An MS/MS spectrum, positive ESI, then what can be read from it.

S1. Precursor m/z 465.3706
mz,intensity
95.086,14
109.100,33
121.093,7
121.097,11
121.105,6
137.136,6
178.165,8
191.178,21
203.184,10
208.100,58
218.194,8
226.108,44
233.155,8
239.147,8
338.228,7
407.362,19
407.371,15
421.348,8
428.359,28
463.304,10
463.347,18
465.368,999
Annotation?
Composition C30H50NaO2+; not identified further. Another ion of the same compound would help confirm this. Elutes at 765 s.

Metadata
Organism or sample type: Euphorbia weberbaueri
MS platform: Maxis II q-TOF
Preparation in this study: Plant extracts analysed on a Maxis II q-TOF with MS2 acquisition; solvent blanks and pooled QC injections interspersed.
Title: Various plant parts
Accession: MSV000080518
